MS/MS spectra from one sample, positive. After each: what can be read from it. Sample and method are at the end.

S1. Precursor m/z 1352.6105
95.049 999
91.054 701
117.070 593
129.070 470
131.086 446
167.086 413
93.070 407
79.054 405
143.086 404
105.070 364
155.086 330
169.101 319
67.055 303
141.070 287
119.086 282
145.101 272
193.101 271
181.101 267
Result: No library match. No formula scored well. Fragments with one fitting formula: 169.101 C13H13+, 155.086 C12H11+, 145.101 C11H13+, 143.086 C11H11+, 141.070 C11H9+, 131.086 C10H11+, 129.070 C10H9+, 119.086 C9H11+, 117.070 C9H9+, 105.070 C8H9+, 93.070 C7H9+, 91.054 C7H7+, 79.054 C6H7+, 67.055 C5H7+. Eluted at 241 s.

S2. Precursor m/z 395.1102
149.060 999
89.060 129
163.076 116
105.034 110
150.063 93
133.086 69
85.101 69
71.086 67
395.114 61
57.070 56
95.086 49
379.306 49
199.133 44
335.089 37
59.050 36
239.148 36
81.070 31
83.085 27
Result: Tentative composition C20H20NaO7+. The call may need more than this one scan. Estimated probability 0.53. Eluted at 241 s.
Assigned peaks: 57.070 C4H9+; 71.086 C5H11+; 85.101 C6H13+; 89.060 C4H9O2+; 95.086 C7H11+; 105.034 C7H5O+; 133.086 C6H13O3+; 149.060 C9H9O2+; 163.076 C10H11O2+; 395.114 C20H20NaO7+ precursor

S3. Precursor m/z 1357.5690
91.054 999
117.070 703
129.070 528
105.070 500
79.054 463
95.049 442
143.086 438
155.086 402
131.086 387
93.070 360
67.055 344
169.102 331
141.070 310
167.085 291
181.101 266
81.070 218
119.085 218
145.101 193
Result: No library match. No formula scored well. Fragments with one fitting formula: 169.102 C13H13+, 155.086 C12H11+, 145.101 C11H13+, 143.086 C11H11+, 141.070 C11H9+, 131.086 C10H11+, 129.070 C10H9+, 119.085 C9H11+, 117.070 C9H9+, 105.070 C8H9+, 93.070 C7H9+, 91.054 C7H7+, 81.070 C6H9+, 79.054 C6H7+, 67.055 C5H7+. Eluted at 241 s.

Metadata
Organism or sample type: Homo sapiens
Instrument: Q Exactive
Material: oral cavity swab
Extract: ethanol-water (9:1)
Time: day 5
Method: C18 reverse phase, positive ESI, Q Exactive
Keywords: SEED, untargeted metabolomics, fecal
MassIVE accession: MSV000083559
